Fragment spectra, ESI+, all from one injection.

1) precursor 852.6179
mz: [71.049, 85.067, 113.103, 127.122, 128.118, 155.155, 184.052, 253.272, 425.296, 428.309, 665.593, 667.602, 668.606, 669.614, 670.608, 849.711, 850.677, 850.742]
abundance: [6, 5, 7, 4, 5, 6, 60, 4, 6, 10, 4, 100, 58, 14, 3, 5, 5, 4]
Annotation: Tentative composition C48H87NO9P+. Confidence 0.52. Elutes at 8.2 min.
Fragment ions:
- 71.049: C4H7O+
- 667.602: C45H79O3+ loss of C3H8NO6P

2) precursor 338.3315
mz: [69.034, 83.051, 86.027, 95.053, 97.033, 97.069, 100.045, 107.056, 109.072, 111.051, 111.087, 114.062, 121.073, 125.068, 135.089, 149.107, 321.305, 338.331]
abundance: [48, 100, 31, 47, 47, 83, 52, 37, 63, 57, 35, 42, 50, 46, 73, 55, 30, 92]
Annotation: Neutral losses: NH3 to 321.305. Small ions: 69.034 C4H5O+. Elutes at 8.8 min.

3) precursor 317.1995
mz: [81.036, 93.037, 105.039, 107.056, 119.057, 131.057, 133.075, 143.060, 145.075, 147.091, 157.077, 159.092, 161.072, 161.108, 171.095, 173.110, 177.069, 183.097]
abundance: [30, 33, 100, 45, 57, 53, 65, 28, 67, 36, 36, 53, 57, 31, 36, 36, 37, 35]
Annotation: Small ions: 161.108 C10H13N2+, 147.091 C9H11N2+, 145.075 C9H9N2+, 143.060 C9H7N2+. Elutes at 0.7 min.

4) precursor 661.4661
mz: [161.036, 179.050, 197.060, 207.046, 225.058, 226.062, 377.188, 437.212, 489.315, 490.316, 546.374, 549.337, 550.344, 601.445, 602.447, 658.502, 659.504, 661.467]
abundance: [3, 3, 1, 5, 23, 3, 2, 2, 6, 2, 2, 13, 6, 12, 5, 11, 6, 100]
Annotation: Tentative composition C37H66NaO8+. Elutes at 10.2 min.

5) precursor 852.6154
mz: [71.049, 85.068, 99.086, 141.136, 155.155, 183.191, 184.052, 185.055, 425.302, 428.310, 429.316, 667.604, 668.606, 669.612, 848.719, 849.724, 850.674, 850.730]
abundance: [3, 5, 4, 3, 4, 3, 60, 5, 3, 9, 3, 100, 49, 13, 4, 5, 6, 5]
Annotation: Tentative composition C48H87NO9P+. Confidence 0.52. Elutes at 9.4 min.
Fragment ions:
- 667.604: C45H79O3+ loss of C3H8NO6P

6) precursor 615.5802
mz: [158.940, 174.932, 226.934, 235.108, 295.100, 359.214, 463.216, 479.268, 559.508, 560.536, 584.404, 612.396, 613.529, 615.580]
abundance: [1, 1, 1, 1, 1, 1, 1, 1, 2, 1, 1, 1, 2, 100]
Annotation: Reads as inorganic or metal-containing ion. This scan alone may not settle the call. Confidence 0.78. Elutes at 11.2 min.

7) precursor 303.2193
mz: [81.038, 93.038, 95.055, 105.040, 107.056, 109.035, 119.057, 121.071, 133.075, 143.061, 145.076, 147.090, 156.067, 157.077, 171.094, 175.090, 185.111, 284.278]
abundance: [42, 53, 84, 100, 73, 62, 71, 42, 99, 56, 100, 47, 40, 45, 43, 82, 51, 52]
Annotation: Small ions: 145.076 C9H9N2+. Elutes at 4.7 min.

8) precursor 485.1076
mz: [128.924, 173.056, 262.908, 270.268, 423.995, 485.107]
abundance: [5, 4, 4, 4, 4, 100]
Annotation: Tentative composition C19H30ClO8S2+. Elutes at 6.9 min.

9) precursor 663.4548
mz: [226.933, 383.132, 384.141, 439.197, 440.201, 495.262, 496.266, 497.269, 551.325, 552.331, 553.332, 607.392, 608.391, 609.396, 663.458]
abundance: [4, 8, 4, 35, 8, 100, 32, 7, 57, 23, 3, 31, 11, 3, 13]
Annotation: Composition C42H64O4P+; not identified further. This scan alone may not settle the call. Elutes at 11.0 min.

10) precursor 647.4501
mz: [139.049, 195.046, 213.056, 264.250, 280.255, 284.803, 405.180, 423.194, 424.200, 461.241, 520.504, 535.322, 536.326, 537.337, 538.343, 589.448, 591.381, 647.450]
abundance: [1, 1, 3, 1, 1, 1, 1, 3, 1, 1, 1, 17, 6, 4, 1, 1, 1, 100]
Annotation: Tentative composition C36H64NaO8+. This scan alone may not settle the call. Confidence 0.74. Elutes at 10.0 min.
Fragment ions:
- 535.322: C28H48NaO8+ loss of C8H16
- 589.448: C36H61O6+ loss of H3NaO2
- 647.450: C36H64NaO8+ (precursor)

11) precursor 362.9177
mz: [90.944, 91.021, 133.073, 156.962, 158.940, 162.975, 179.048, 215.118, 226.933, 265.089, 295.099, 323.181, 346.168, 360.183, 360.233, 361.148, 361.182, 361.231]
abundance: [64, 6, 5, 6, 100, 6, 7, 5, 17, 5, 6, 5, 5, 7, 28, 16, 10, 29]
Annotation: Reads as inorganic or metal-containing ion. Confidence 0.80. Elutes at 11.4 min.

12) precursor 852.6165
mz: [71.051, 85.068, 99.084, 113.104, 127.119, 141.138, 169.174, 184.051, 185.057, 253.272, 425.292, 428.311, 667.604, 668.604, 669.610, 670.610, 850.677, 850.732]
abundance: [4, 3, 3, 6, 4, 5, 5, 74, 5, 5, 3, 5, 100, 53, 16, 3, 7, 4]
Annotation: Tentative composition C48H87NO9P+. Confidence 0.52. Elutes at 7.6 min.
Fragment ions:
- 184.051: C12H8O2+•
- 667.604: C45H79O3+ loss of C3H8NO6P

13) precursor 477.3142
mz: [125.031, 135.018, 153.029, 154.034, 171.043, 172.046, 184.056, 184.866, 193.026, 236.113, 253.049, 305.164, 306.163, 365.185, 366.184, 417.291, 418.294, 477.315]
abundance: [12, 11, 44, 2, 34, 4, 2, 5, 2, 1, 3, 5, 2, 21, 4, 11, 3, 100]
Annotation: Neutral losses: C2H4O2 to 417.291. Small ions: 153.029 C6H5N2O3+. Elutes at 8.7 min.

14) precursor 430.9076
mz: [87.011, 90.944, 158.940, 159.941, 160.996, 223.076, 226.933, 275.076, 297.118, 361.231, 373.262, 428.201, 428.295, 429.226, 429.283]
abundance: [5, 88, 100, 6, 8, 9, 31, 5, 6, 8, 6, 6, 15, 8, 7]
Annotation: Reads as inorganic or metal-containing ion. Confidence 0.80. Elutes at 11.3 min.

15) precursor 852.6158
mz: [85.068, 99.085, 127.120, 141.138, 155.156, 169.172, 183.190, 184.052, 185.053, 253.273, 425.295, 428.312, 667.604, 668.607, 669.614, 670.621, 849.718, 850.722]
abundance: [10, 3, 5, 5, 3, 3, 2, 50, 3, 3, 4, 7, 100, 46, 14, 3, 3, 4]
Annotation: Tentative composition C48H87NO9P+. Confidence 0.52. Elutes at 8.7 min.
Fragment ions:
- 428.312: C20H47NO6P+
- 667.604: C45H79O3+ loss of C3H8NO6P

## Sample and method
Mass spectrometer: maXis
Study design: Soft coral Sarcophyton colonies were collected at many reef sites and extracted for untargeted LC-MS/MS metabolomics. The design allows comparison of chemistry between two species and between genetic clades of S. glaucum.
Run type: blank
Method: C18 reverse phase, ESI positive, maXis
Study: Sarcophyton coral samples from Palau
MassIVE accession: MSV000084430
